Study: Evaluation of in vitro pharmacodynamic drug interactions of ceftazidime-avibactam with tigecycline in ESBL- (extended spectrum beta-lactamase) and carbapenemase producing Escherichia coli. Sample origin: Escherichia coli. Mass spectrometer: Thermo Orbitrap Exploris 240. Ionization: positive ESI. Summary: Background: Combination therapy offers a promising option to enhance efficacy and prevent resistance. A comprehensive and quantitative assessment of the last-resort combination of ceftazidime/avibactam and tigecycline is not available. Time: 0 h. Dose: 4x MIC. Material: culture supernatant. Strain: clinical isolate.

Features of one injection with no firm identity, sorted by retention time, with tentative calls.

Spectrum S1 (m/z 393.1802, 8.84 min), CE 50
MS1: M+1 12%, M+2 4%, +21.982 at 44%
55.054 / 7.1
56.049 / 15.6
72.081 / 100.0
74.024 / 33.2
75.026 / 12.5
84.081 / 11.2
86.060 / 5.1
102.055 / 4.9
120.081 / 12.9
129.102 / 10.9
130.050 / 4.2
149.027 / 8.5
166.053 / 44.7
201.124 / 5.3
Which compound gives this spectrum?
Best ion formula, uncertain: C15H29N4O6S+. Estimated probability 0.85.
Fragment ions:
  201.124 = C9H17N2O3+
  166.053 = C5H12NO3S+
  149.027 = C5H9O3S+
  130.050 = C5H8NO3+
  129.102 = C6H13N2O+
  120.081 = C8H10N+
  102.055 = C4H8NO2+
  86.060 = C4H8NO+
  84.081 = C5H10N+
  74.024 = C2H4NO2+
  72.081 = C4H10N+
  56.049 = C3H6N+
  55.054 = C4H7+

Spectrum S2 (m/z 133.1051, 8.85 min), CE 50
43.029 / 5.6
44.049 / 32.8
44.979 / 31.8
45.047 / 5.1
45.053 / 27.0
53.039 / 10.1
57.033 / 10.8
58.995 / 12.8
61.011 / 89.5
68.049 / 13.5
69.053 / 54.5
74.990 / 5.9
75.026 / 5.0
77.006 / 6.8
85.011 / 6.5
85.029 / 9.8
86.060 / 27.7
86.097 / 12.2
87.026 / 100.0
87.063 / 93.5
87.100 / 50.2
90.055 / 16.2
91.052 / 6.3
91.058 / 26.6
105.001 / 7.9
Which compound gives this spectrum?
Ion formula C6H14NO2+; adduct and structure open. The selected precursor is its M+1 isotope peak. The spectrum may be mixed.

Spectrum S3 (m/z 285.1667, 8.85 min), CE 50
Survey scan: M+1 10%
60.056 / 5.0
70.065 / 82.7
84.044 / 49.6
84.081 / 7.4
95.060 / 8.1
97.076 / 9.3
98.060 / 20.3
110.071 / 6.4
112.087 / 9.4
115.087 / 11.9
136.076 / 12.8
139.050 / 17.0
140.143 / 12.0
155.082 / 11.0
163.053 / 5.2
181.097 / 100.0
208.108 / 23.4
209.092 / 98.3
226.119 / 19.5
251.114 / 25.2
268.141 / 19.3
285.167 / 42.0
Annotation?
Likely formula C11H20N6O3 ([M+H]+, ion C11H21N6O3+). Class: Carboxylic acids and derivatives. Estimated probability 0.86.
Possible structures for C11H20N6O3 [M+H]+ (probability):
  N=C(N)NCCCC1NC(=O)C(CCC(N)=O)NC1=O (in silico) 14%
  something else 86%
Fragment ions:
  285.167 = precursor
  268.141 = C11H18N5O3+ loss of NH3
  226.119 = C10H16N3O3+ loss of CH5N3
  208.108 = C10H14N3O2+ loss of CH7N3O
  181.097 = C9H13N2O2+
  155.082 = C7H11N2O2+
  139.050 = C6H7N2O2+
  136.076 = C8H10NO+
  115.087 = C5H11N2O+
  112.087 = C5H10N3+
  110.071 = C5H8N3+
  98.060 = C5H8NO+
  97.076 = C5H9N2+
  95.060 = C5H7N2+
  84.081 = C5H10N+
  84.044 = C4H6NO+
  70.065 = C4H8N+

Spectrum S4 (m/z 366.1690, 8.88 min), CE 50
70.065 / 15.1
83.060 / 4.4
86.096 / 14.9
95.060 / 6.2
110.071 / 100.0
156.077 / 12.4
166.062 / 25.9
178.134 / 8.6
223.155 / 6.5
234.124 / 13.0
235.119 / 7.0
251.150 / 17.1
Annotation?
Likely formula C14H27N3O6S ([M+H]+, ion C14H28N3O6S+). Class: Polypeptides. This scan alone may not settle the call. Estimated probability 0.92. The spectrum may be mixed.
Possible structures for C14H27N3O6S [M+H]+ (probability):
  CC(C)C(NC(=O)C(N)C(C)O)C(=O)NC(CCS(C)=O)C(=O)O (in silico) 16%
  something else 84%
Fragment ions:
  234.124 = C12H16N3O2+
  178.134 = C10H16N3+
  166.062 = C7H8N3O2+
  156.077 = C6H10N3O2+
  110.071 = C5H8N3+
  95.060 = C5H7N2+
  86.096 = C5H12N+
  83.060 = C4H7N2+
  70.065 = C4H8N+

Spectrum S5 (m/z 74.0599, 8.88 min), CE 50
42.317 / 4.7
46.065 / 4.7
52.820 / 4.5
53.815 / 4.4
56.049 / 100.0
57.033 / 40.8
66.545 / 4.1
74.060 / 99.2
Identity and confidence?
Likely formula C3H7NO ([M+H]+, ion C3H8NO+). Estimated probability 0.89.
Possible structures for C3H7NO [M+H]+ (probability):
  Aminoacetone, CC(=O)CN 39%
  Propanamide, CCC(N)=O 9%
  2-aminoprop-2-en-1-ol, C=C(N)CO 3%
  something else 49%
Fragment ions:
  74.060 = precursor
  57.033 = C3H5O+ loss of NH3
  56.049 = C3H6N+ loss of H2O
  46.065 = C2H8N+ loss of CO

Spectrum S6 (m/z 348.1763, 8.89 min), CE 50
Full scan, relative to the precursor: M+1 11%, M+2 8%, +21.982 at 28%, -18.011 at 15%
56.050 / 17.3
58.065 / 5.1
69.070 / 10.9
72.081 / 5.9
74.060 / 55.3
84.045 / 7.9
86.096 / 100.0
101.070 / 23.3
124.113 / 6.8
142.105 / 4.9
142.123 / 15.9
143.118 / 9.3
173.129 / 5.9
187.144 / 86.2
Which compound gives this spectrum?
Tentatively Thr-Ile-Asp, CCC(C)C(NC(=O)C(N)C(C)O)C(=O)NC(CC(=O)O)C(=O)O or a related isomer (C14H25N3O7, [M+H]+). Class: Polypeptides. Estimated probability 0.59.
Possible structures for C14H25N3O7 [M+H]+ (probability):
  Thr-Ile-Asp, CCC(C)C(NC(=O)C(N)C(C)O)C(=O)NC(CC(=O)O)C(=O)O 59%
  Thr-Leu-Asp, CC(C)CC(NC(=O)C(N)C(C)O)C(=O)NC(CC(=O)O)C(=O)O 3%
  something else 38%
Fragment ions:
  187.144 = C9H19N2O2+
  173.129 = C8H17N2O2+
  143.118 = C7H15N2O+
  142.123 = C8H16NO+
  101.070 = C4H9N2O+
  86.096 = C5H12N+
  84.045 = C4H6NO+
  74.060 = C3H8NO+
  72.081 = C4H10N+
  69.070 = C5H9+
  58.065 = C3H8N+
  56.050 = C3H6N+

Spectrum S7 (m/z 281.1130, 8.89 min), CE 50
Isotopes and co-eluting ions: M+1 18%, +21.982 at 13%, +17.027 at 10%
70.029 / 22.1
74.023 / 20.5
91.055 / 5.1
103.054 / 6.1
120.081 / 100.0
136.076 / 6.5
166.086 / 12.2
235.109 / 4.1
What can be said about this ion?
[M+H]+ of C13H16N2O5; probably Asp-Phe, NC(CC(=O)O)C(=O)NC(Cc1ccccc1)C(=O)O or a near isomer. Estimated probability 0.75.
Possible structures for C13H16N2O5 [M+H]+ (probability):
  beta-aspartyl-phenylalanine, NC(CC(=O)NC(Cc1ccccc1)C(=O)O)C(=O)O 12%
  Asp-Phe, NC(CC(=O)O)C(=O)NC(Cc1ccccc1)C(=O)O 9%
  something else 79%
Fragment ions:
  166.086 = C9H12NO2+
  136.076 = C8H10NO+
  120.081 = C8H10N+
  103.054 = C8H7+
  91.055 = C7H7+
  74.023 = C2H4NO2+
  70.029 = C3H4NO+

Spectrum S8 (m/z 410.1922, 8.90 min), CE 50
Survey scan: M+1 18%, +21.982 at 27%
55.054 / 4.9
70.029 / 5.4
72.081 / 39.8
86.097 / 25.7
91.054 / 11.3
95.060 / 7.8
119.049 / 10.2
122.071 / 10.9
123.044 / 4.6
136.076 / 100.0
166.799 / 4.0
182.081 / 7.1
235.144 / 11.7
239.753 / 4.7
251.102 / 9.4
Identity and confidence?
Tentatively Tyr-Leu-Asp, CC(C)CC(NC(=O)C(N)Cc1ccc(O)cc1)C(=O)NC(CC(=O)O)C(=O)O or a related isomer (C19H27N3O7, [M+H]+). Class: Polypeptides. Estimated probability 0.51.
Fragment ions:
  251.102 = C12H15N2O4+
  235.144 = C13H19N2O2+
  182.081 = C9H12NO3+
  136.076 = C8H10NO+
  123.044 = C7H7O2+
  122.071 = C6H8N3+
  119.049 = C8H7O+
  95.060 = C5H7N2+
  91.054 = C7H7+
  86.097 = C5H12N+
  72.081 = C4H10N+
  70.029 = C3H4NO+
  55.054 = C4H7+

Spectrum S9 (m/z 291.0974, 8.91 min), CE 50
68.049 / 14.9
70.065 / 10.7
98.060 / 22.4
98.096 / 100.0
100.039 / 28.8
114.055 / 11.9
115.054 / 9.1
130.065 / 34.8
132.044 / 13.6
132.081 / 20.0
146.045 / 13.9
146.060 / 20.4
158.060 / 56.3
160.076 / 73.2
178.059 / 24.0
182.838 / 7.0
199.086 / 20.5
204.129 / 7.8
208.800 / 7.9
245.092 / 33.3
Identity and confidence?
Likely formula C14H14N2O5 ([M+H]+, ion C14H15N2O5+). Class: Carboxylic acids and derivatives. Estimated probability 0.92. The spectrum may be mixed.
Fragment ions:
  245.092 = C13H13N2O3+ loss of CH2O2
  199.086 = C12H11N2O+ loss of C2H4O4
  160.076 = C10H10NO+
  158.060 = C10H8NO+
  146.060 = C9H8NO+
  146.045 = C5H8NO4+
  132.081 = C9H10N+
  132.044 = C8H6NO+
  130.065 = C9H8N+
  115.054 = C9H7+
  114.055 = C5H8NO2+
  100.039 = C4H6NO2+
  98.060 = C5H8NO+
  70.065 = C4H8N+
  68.049 = C4H6N+

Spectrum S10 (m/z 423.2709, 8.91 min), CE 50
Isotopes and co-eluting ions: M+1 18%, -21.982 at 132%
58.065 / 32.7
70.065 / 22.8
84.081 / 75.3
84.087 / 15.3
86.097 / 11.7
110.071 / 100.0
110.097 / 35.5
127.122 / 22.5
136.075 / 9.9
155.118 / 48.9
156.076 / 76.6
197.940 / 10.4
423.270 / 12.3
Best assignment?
Low-mass fragments fit 156.076 C6H10N3O2+, 155.118 C8H15N2O+, 127.122 C7H15N2+, 110.097 C7H12N+, 110.071 C5H8N3+, 86.097 C5H12N+, 84.081 C5H10N+, 70.065 C4H8N+, 58.065 C3H8N+. Often a marker: 110.071 (histidine immonium), 84.081 (lysine or pipecolate immonium), 70.065 (proline immonium); isomers are possible.

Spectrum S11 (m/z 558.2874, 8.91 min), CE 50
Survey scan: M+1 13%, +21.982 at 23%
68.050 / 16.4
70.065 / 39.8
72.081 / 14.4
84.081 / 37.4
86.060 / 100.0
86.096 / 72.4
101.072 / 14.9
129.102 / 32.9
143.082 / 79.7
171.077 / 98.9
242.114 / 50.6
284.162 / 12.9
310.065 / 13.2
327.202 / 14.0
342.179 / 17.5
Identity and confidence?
Best ion formula, uncertain: C23H40N7O9+. Estimated probability 0.61.
Fragment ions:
  342.179 = C16H26N2O6+•
  310.065 = C10H10N6O6+•
  284.162 = C14H18N7+
  171.077 = C7H11N2O3+
  143.082 = C6H11N2O2+
  129.102 = C6H13N2O+
  101.072 = C4H9N2O+
  86.096 = C5H12N+
  86.060 = C4H8NO+
  84.081 = C5H10N+
  72.081 = C4H10N+
  70.065 = C4H8N+
  68.050 = C4H6N+

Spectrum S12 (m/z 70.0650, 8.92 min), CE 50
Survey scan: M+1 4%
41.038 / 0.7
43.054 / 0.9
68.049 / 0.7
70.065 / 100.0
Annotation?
Ion formula C4H8N+; adduct and structure open. Possibly formed in the source. Estimated probability 0.99.
Fragment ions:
  70.065 = precursor
  43.054 = C3H7+ loss of HCN
  41.038 = C3H5+ loss of CH3N

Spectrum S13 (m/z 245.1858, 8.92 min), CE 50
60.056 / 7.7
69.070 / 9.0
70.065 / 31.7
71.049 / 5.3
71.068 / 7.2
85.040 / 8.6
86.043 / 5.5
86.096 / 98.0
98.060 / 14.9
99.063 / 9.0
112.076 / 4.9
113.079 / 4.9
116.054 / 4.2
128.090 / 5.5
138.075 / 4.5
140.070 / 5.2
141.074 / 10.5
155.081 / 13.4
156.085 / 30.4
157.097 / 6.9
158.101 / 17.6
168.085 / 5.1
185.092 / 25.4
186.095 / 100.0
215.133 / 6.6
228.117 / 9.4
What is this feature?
Likely formula C12H24N2O3 ([M+H]+, ion C12H25N2O3+). Much of the strong signal is not assigned to this ion. The spectrum may be mixed.

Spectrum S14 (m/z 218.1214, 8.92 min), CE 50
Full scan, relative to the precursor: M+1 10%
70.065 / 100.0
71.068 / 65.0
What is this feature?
Likely formula C9H16N2O4 ([M+H]+, ion C9H17N2O4+). Class: Carboxylic acids and derivatives. The selected precursor is its M+1 isotope peak. Estimated probability 0.93.

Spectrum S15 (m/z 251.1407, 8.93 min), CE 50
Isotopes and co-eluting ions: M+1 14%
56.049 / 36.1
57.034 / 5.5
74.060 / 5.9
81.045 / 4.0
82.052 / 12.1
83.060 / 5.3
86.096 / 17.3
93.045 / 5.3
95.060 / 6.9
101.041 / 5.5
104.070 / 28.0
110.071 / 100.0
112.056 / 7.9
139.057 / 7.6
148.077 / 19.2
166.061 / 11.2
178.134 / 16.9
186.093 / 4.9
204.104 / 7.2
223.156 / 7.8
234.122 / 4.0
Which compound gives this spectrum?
Low-mass fragments fit 104.070 C4H10NO2+, 95.060 C5H7N2+, 86.096 C5H12N+, 83.060 C4H7N2+, 74.060 C3H8NO+, 57.034 C3H5O+, 56.049 C3H6N+. Often a marker: 86.096 (leucine or isoleucine immonium); isomers are possible.

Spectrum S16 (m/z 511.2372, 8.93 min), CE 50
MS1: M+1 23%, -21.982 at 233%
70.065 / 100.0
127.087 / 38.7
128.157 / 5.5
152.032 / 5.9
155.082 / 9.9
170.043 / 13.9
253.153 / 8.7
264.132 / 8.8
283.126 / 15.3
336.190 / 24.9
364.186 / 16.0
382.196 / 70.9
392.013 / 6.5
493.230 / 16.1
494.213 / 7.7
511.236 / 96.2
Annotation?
Likely formula C21H36N4O9 ([M+Na]+, ion C21H36N4NaO9+). Estimated probability 0.77.
Fragment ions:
  511.236 = precursor
  382.196 = C16H29N3NaO6+
  364.186 = C18H26N3O5+
  336.190 = C15H27N3NaO4+
  283.126 = C11H20N2NaO5+
  264.132 = C11H19N3NaO3+
  253.153 = C11H22N2NaO3+
  170.043 = C5H9NNaO4+
  152.032 = C5H7NNaO3+
  127.087 = C6H11N2O+
  70.065 = C4H8N+

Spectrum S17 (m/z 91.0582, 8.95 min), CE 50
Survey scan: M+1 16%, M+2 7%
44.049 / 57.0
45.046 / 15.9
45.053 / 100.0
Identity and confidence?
Ion formula C3H8NO2+; adduct and structure open. The selected precursor is its M+1 isotope peak.

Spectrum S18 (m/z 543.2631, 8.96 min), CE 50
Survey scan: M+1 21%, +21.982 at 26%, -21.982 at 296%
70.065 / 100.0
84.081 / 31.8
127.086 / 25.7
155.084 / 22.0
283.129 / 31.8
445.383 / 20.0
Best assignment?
[2M+Na]+ of C11H20N2O5; probably Leu-Glu, CC(C)CC(N)C(=O)NC(CCC(=O)O)C(=O)O or a near isomer. Class: Carboxylic acids and derivatives. Another ion of the same compound would help confirm this. Estimated probability 0.80.
Fragment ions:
  283.129 = C13H19N2O5+
  127.086 = C6H11N2O+
  84.081 = C5H10N+
  70.065 = C4H8N+

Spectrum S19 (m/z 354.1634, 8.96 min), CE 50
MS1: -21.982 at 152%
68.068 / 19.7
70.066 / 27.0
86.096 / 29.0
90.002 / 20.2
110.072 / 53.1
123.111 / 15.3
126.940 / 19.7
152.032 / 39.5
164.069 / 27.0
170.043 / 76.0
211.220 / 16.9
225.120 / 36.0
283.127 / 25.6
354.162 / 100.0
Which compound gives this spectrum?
Likely formula C14H25N3O6 ([M+Na]+, ion C14H25N3NaO6+). This scan alone may not settle the call. Estimated probability 0.93.
Fragment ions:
  354.162 = precursor
  225.120 = C9H18N2NaO3+
  170.043 = C5H9NNaO4+
  152.032 = C5H7NNaO3+
  110.072 = C5H8N3+
  86.096 = C5H12N+
  70.066 = C4H8N+
